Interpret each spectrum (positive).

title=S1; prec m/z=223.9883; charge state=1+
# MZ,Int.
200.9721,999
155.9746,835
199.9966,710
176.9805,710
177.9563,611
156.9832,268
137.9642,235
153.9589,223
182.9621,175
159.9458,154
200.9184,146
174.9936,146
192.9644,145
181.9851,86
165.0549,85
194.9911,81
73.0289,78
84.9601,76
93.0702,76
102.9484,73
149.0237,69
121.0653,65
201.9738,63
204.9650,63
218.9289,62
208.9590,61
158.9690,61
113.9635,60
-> Reads as inorganic or metal-containing ion. It comes off at 0.5 min.

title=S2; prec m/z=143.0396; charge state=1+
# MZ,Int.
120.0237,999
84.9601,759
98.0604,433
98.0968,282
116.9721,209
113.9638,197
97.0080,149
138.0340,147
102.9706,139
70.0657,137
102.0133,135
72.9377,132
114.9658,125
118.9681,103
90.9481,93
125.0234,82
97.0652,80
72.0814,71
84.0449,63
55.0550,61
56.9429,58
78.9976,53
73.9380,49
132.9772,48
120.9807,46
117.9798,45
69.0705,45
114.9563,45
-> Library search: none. No formula scored well. By mass alone: 98.0604 C5H8NO+, 97.0652 C6H9O+, 84.0449 C4H6NO+, 70.0657 C4H8N+, 55.0550 C4H7+. It comes off at 0.5 min.

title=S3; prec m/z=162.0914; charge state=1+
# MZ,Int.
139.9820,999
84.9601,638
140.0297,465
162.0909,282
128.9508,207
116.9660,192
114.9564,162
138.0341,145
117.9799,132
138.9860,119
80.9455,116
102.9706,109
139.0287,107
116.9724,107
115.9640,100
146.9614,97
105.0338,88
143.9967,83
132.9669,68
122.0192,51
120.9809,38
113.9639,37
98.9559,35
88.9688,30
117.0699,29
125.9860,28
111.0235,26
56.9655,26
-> Ion formula C10H12NO+; adduct and structure open. A better scan would help confirm this. Some main peaks are unassigned, so the spectrum may be mixed. It comes off at 0.5 min.

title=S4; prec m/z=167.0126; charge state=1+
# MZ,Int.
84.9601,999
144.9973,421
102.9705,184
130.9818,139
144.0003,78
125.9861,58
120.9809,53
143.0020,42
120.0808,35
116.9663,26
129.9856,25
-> Reads as inorganic or metal-containing ion. It comes off at 0.5 min.

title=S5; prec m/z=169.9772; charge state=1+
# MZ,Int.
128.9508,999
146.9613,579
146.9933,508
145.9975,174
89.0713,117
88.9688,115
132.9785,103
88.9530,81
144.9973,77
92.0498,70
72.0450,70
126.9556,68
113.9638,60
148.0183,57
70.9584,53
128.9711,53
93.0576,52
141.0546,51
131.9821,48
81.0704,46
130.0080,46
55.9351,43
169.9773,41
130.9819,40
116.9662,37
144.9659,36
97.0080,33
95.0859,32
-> Reads as iron adduct ion (FeC4H6N2O2+). It comes off at 0.5 min.

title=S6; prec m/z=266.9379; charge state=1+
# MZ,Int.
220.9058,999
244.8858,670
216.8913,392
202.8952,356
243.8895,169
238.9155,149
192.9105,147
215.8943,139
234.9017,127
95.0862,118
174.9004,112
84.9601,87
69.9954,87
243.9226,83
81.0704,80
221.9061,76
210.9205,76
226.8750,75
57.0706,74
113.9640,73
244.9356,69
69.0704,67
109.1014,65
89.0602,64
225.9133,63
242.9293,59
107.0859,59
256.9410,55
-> Reads as inorganic or metal-containing ion. It comes off at 0.5 min.

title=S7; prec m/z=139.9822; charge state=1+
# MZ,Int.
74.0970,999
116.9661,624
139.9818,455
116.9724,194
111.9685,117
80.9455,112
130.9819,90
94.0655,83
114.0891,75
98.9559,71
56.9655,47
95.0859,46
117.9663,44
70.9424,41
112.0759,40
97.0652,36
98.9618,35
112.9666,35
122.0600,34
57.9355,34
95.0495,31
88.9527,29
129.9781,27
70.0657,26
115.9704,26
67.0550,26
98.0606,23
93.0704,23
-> Reads as inorganic or metal-containing ion. It comes off at 0.5 min.

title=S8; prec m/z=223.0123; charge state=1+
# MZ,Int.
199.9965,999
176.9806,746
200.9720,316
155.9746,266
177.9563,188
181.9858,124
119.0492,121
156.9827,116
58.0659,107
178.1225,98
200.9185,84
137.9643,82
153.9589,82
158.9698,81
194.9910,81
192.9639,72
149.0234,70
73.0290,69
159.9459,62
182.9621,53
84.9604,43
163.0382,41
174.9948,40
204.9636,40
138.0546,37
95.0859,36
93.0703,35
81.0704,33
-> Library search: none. No formula scored well. By mass alone: 73.0290 C3H5O2+, 58.0659 C3H8N+. It comes off at 0.5 min.

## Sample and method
Acquired on: Q Exactive
Run type: standard
Method: C18 positive ESI Q Exactive Plus
Title: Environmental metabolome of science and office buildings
Keywords: built environment
